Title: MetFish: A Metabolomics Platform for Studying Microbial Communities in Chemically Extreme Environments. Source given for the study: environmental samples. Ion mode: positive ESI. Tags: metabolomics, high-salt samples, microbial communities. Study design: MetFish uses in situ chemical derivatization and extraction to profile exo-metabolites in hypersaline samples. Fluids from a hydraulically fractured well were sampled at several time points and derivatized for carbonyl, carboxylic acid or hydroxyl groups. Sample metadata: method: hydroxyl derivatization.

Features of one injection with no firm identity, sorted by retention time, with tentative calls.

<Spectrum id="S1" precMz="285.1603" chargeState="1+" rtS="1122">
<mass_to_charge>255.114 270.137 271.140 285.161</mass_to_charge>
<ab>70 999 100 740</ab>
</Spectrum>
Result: Tentative composition C17H21N2O2+. This spectrum alone may not be enough to confirm it. Confidence 0.64.
Fragment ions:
285.161 = C17H21N2O2+ precursor
270.137 = C16H18N2O2+•
255.114 = C15H15N2O2+

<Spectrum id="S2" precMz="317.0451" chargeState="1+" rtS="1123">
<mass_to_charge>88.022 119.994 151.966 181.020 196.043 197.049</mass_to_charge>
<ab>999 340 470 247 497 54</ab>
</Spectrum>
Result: Ranked ion formulas (unconfirmed): C11H13N2O7S+ (81% of fragment height). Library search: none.

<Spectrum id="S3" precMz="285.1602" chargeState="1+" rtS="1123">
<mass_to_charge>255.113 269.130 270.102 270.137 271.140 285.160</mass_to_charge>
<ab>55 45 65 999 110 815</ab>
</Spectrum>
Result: Ranked ion formulas (unconfirmed): C17H21N2O2+ (38% of fragment height). If right, neutral C17H20N2O2, [M+H]+. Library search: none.

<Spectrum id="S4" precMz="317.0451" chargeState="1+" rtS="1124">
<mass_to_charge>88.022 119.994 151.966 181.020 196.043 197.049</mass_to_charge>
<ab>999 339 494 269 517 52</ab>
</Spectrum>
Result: Ranked ion formulas (unconfirmed): C11H13N2O7S+ (83% of fragment height). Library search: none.

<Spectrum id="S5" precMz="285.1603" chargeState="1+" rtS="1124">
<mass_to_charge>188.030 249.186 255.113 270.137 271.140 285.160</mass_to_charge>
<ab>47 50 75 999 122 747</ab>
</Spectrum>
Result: Tentative composition C17H21N2O2+. This spectrum alone may not be enough to confirm it. Confidence 0.65.
Fragment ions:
285.160 = C17H21N2O2+ precursor
270.137 = C16H18N2O2+•
255.113 = C15H15N2O2+

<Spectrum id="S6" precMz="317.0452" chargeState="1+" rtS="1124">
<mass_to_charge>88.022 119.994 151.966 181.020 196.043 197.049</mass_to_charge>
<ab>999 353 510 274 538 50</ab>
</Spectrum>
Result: Ranked ion formulas (unconfirmed): C11H13N2O7S+ (82% of fragment height). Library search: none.

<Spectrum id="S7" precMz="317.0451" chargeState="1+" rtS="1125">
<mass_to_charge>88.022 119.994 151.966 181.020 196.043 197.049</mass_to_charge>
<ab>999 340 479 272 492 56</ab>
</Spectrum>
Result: Ranked ion formulas (unconfirmed): C11H13N2O7S+ (93% of fragment height). If right, neutral C11H12N2O7S, [M+H]+. Under C11H13N2O7S+: fragments: 196.043 C9H10NO2S+, 151.966 C2H2NO5S+, 119.994 C2H2NO5+, 88.022 C3H6NS+. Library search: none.

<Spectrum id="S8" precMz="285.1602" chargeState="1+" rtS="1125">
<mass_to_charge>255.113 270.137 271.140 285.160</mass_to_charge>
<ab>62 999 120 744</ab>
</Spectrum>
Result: Tentative composition C17H21N2O2+. This spectrum alone may not be enough to confirm it. Confidence 0.67.
Fragment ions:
285.160 = C17H21N2O2+ precursor
270.137 = C16H18N2O2+•

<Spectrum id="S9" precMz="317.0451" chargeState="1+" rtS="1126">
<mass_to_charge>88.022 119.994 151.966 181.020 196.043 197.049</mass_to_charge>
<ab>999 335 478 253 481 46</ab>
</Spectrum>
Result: Ranked ion formulas (unconfirmed): C11H13N2O7S+ (84% of fragment height). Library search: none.

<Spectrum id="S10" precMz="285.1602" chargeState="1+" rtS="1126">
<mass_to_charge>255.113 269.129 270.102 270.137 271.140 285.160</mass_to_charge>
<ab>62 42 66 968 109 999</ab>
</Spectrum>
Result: Likely formula C17H20N2O2 ([M+H]+, ion C17H21N2O2+). Confidence 0.74.
Fragment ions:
285.160 = C17H21N2O2+ precursor
270.137 = C16H18N2O2+•
255.113 = C15H15N2O2+

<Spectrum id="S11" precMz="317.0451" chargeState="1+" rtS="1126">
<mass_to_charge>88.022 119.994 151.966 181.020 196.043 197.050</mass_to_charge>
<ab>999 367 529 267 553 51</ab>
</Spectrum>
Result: Ranked ion formulas (unconfirmed): C11H13N2O7S+ (80% of fragment height). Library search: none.

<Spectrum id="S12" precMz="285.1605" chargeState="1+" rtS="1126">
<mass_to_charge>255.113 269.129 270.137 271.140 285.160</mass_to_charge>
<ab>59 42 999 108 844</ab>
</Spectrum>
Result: Likely formula C17H20N2O2 ([M+H]+, ion C17H21N2O2+). A better scan would help confirm this. Confidence 0.71.
Fragment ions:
285.160 = C17H21N2O2+ precursor
270.137 = C16H18N2O2+•
269.129 = C16H17N2O2+

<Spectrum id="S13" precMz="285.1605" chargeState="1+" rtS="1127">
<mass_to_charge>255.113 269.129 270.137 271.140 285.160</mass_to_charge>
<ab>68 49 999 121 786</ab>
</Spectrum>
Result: Likely formula C17H20N2O2 ([M+H]+, ion C17H21N2O2+). Confidence 0.75.
Fragment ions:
285.160 = C17H21N2O2+ precursor
270.137 = C16H18N2O2+•
269.129 = C16H17N2O2+

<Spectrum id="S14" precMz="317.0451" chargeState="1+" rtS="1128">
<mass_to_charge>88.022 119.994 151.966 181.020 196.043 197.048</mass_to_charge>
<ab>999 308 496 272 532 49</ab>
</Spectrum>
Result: Ranked ion formulas (unconfirmed): C11H13N2O7S+ (81% of fragment height). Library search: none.

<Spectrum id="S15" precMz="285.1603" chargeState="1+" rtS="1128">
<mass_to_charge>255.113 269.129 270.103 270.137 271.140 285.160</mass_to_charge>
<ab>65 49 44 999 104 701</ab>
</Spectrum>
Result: Likely formula C17H20N2O2 ([M+H]+, ion C17H21N2O2+). Confidence 0.75.
Fragment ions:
285.160 = C17H21N2O2+ precursor
270.137 = C16H18N2O2+•
255.113 = C15H15N2O2+

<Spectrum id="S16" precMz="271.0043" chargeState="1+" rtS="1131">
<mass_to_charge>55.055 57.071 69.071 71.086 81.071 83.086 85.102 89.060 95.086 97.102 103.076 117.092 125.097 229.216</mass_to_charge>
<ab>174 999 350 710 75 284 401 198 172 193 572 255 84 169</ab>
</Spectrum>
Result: By mass alone: 69.071 C5H9+, 57.071 C4H9+, 55.055 C4H7+. Formula: undetermined. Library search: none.

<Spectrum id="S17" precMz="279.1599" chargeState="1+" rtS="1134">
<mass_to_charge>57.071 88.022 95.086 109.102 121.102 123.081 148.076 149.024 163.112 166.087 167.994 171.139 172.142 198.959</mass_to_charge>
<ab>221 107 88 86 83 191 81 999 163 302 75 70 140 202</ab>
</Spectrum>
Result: [M+H]+ of C16H22O4; a weak lead is Dibutyl phthalate, CCCCOC(=O)c1ccccc1C(=O)OCCCC or something close to it. Confidence 0.55.
Structure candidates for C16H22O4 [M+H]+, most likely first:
Dibutyl phthalate, CCCCOC(=O)c1ccccc1C(=O)OCCCC (0.10)
other (0.90)
Fragment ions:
171.139 = C10H19O2+
163.112 = C11H15O+
149.024 = C8H5O3+
123.081 = C8H11O+
121.102 = C9H13+
109.102 = C8H13+
95.086 = C7H11+
57.071 = C4H9+

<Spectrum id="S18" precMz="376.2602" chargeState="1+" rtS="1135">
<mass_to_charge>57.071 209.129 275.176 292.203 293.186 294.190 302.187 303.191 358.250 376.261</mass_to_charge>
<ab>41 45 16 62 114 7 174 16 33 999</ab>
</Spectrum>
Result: Likely CC(C)(C)C(=O)Nc1cc(NC(=O)C(C)(C)C)cc(NC(=O)C(C)(C)C)c1 (C21H33N3O3, [M+H]+). Confidence 0.76.
Structure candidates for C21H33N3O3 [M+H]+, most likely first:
CC(C)(C)C(=O)Nc1cc(NC(=O)C(C)(C)C)cc(NC(=O)C(C)(C)C)c1 (0.76)
other (0.24)
Fragment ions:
376.261 = C21H34N3O3+ precursor
358.250 = C21H32N3O2+
302.187 = C17H24N3O2+
292.203 = C16H26N3O2+ (*Nc1cc(NC(=O)C(C)(C)C)cc(NC(=O)C(C)(C)C)c1)
275.176 = C16H23N2O2+ (*c1cc(NC(=O)C(C)(C)C)cc(NC(=O)C(C)(C)C)c1)
209.129 = C11H17N2O2+
57.071 = C4H9+ (*C(C)(C)C)

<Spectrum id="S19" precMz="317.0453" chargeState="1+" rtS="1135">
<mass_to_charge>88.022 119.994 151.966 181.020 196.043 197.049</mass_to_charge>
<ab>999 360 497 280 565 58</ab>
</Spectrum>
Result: Ranked ion formulas (unconfirmed): C11H13N2O7S+ (92% of fragment height). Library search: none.

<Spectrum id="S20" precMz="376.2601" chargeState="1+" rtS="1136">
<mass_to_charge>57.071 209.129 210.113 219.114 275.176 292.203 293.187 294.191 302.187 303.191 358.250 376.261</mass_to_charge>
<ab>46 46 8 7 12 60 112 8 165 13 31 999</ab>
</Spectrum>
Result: Likely CC(C)(C)C(=O)Nc1cc(NC(=O)C(C)(C)C)cc(NC(=O)C(C)(C)C)c1 (C21H33N3O3, [M+H]+). Confidence 0.76.
Structure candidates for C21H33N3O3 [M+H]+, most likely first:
CC(C)(C)C(=O)Nc1cc(NC(=O)C(C)(C)C)cc(NC(=O)C(C)(C)C)c1 (0.76)
other (0.24)
Fragment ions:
376.261 = C21H34N3O3+ precursor
358.250 = C21H32N3O2+
302.187 = C17H24N3O2+
292.203 = C16H26N3O2+ (*Nc1cc(NC(=O)C(C)(C)C)cc(NC(=O)C(C)(C)C)c1)
219.114 = C12H15N2O2+
210.113 = C11H16NO3+
209.129 = C11H17N2O2+
57.071 = C4H9+ (*C(C)(C)C)

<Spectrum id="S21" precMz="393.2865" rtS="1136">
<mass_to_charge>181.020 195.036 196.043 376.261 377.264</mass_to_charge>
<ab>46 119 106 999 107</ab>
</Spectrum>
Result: Tentative composition C21H37N4O3+. This ion alone may not settle the call. Confidence 0.88.
Fragment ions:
376.261 = C21H34N3O3+

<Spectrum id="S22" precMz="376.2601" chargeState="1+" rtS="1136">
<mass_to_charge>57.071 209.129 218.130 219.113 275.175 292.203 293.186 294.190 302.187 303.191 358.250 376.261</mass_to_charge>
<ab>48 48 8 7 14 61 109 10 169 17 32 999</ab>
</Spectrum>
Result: Likely CC(C)(C)C(=O)Nc1cc(NC(=O)C(C)(C)C)cc(NC(=O)C(C)(C)C)c1 (C21H33N3O3, [M+H]+). Confidence 0.76.
Structure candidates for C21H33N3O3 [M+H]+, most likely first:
CC(C)(C)C(=O)Nc1cc(NC(=O)C(C)(C)C)cc(NC(=O)C(C)(C)C)c1 (0.76)
other (0.24)
Fragment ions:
376.261 = C21H34N3O3+ precursor
302.187 = C17H24N3O2+
292.203 = C16H26N3O2+ (*Nc1cc(NC(=O)C(C)(C)C)cc(NC(=O)C(C)(C)C)c1)
218.130 = C12H16N3O+
209.129 = C11H17N2O2+
57.071 = C4H9+ (*C(C)(C)C)

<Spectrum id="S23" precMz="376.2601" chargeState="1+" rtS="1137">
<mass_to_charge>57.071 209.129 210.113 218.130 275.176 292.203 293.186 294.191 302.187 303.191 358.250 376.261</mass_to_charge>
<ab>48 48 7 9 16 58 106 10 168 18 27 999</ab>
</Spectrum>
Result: Likely CC(C)(C)C(=O)Nc1cc(NC(=O)C(C)(C)C)cc(NC(=O)C(C)(C)C)c1 (C21H33N3O3, [M+H]+). Confidence 0.76.
Structure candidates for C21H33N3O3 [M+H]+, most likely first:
CC(C)(C)C(=O)Nc1cc(NC(=O)C(C)(C)C)cc(NC(=O)C(C)(C)C)c1 (0.76)
other (0.24)
Fragment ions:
376.261 = C21H34N3O3+ precursor
358.250 = C21H32N3O2+
302.187 = C17H24N3O2+
292.203 = C16H26N3O2+ (*Nc1cc(NC(=O)C(C)(C)C)cc(NC(=O)C(C)(C)C)c1)
275.176 = C16H23N2O2+ (*c1cc(NC(=O)C(C)(C)C)cc(NC(=O)C(C)(C)C)c1)
218.130 = C12H16N3O+
209.129 = C11H17N2O2+
57.071 = C4H9+ (*C(C)(C)C)

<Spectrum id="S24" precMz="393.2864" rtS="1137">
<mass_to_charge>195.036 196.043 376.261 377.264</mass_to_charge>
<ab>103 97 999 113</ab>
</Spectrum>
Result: Tentative composition C21H37N4O3+. This ion alone may not settle the call. Confidence 0.82.
Fragment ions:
376.261 = C21H34N3O3+

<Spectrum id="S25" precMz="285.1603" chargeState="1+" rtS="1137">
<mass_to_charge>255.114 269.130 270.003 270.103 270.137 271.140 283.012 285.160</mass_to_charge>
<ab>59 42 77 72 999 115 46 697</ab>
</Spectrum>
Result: Tentative composition C17H21N2O2+. This spectrum alone may not be enough to confirm it. Confidence 0.65.
Fragment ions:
285.160 = C17H21N2O2+ precursor
270.137 = C16H18N2O2+•
269.130 = C16H17N2O2+
255.114 = C15H15N2O2+

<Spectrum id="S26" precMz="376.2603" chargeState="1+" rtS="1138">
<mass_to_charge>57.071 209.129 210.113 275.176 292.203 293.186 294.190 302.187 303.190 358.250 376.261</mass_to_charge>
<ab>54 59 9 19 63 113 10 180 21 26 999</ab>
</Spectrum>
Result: Likely CC(C)(C)C(=O)Nc1cc(NC(=O)C(C)(C)C)cc(NC(=O)C(C)(C)C)c1 (C21H33N3O3, [M+H]+). Confidence 0.76.
Structure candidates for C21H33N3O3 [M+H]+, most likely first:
CC(C)(C)C(=O)Nc1cc(NC(=O)C(C)(C)C)cc(NC(=O)C(C)(C)C)c1 (0.76)
other (0.24)
Fragment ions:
376.261 = C21H34N3O3+ precursor
358.250 = C21H32N3O2+
302.187 = C17H24N3O2+
292.203 = C16H26N3O2+ (*Nc1cc(NC(=O)C(C)(C)C)cc(NC(=O)C(C)(C)C)c1)
275.176 = C16H23N2O2+ (*c1cc(NC(=O)C(C)(C)C)cc(NC(=O)C(C)(C)C)c1)
210.113 = C11H16NO3+
209.129 = C11H17N2O2+
57.071 = C4H9+ (*C(C)(C)C)

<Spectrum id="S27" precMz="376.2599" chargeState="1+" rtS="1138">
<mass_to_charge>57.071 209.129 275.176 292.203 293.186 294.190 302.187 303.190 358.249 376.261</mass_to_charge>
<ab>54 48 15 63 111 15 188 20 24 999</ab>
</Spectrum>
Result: Likely CC(C)(C)C(=O)Nc1cc(NC(=O)C(C)(C)C)cc(NC(=O)C(C)(C)C)c1 (C21H33N3O3, [M+H]+). Likely class: Benzene and substituted derivatives. Confidence 0.76.
Structure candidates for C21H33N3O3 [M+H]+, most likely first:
CC(C)(C)C(=O)Nc1cc(NC(=O)C(C)(C)C)cc(NC(=O)C(C)(C)C)c1 (0.76)
other (0.24)
Fragment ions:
376.261 = C21H34N3O3+ precursor
302.187 = C17H24N3O2+
292.203 = C16H26N3O2+ (*Nc1cc(NC(=O)C(C)(C)C)cc(NC(=O)C(C)(C)C)c1)
209.129 = C11H17N2O2+
57.071 = C4H9+ (*C(C)(C)C)

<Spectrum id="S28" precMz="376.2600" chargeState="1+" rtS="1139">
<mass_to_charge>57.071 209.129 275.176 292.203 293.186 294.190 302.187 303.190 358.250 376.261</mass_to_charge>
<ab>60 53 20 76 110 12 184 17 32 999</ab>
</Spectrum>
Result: Likely CC(C)(C)C(=O)Nc1cc(NC(=O)C(C)(C)C)cc(NC(=O)C(C)(C)C)c1 (C21H33N3O3, [M+H]+). Confidence 0.76.
Structure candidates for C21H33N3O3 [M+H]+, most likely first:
CC(C)(C)C(=O)Nc1cc(NC(=O)C(C)(C)C)cc(NC(=O)C(C)(C)C)c1 (0.76)
other (0.24)
Fragment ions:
376.261 = C21H34N3O3+ precursor
358.250 = C21H32N3O2+
302.187 = C17H24N3O2+
292.203 = C16H26N3O2+ (*Nc1cc(NC(=O)C(C)(C)C)cc(NC(=O)C(C)(C)C)c1)
209.129 = C11H17N2O2+
57.071 = C4H9+ (*C(C)(C)C)

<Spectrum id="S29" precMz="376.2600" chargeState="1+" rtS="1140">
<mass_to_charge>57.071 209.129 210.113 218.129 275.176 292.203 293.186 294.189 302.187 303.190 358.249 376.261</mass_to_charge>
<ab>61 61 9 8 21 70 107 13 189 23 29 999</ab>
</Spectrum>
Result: Likely CC(C)(C)C(=O)Nc1cc(NC(=O)C(C)(C)C)cc(NC(=O)C(C)(C)C)c1 (C21H33N3O3, [M+H]+). Confidence 0.76.
Structure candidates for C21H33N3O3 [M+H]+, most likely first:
CC(C)(C)C(=O)Nc1cc(NC(=O)C(C)(C)C)cc(NC(=O)C(C)(C)C)c1 (0.76)
other (0.24)
Fragment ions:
376.261 = C21H34N3O3+ precursor
302.187 = C17H24N3O2+
292.203 = C16H26N3O2+ (*Nc1cc(NC(=O)C(C)(C)C)cc(NC(=O)C(C)(C)C)c1)
275.176 = C16H23N2O2+ (*c1cc(NC(=O)C(C)(C)C)cc(NC(=O)C(C)(C)C)c1)
218.129 = C12H16N3O+
210.113 = C11H16NO3+
209.129 = C11H17N2O2+
57.071 = C4H9+ (*C(C)(C)C)
